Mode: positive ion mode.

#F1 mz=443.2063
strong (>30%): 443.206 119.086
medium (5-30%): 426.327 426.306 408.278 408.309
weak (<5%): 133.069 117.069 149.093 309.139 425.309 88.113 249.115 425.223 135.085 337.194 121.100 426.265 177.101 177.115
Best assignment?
Best ion formula, uncertain: C25H31O7+. This ion alone may not settle the call. RT 0.7 min.

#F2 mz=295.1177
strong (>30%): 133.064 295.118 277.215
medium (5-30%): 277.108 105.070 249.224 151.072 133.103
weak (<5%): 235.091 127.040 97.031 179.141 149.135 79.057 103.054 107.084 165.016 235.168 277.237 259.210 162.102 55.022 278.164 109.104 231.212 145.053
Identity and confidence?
Mass differences fit H2O to 277.108, C6H10O5 to 133.064. Best ion formula, uncertain: C15H19O6+. This scan alone may not settle the call. RT 0.7 min.

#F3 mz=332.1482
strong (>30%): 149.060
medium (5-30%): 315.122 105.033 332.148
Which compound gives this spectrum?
Mass differences fit NH3 to 315.122. Likely Diethylene glycol dibenzoate, O=C(OCCOCCOC(=O)c1ccccc1)c1ccccc1 (C18H18O5, [M+NH4]+). RT 0.7 min.
Possible structures for C18H18O5 [M+NH4]+ (probability): Diethylene glycol dibenzoate, O=C(OCCOCCOC(=O)c1ccccc1)c1ccccc1, p=0.87; something else, p=0.13

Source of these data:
Run type: pooled QC
Method: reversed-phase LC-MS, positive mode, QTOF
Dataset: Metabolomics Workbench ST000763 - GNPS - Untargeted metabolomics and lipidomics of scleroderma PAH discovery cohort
Keywords: Metabolomics Workbench, ST000763, MS analysis
Repository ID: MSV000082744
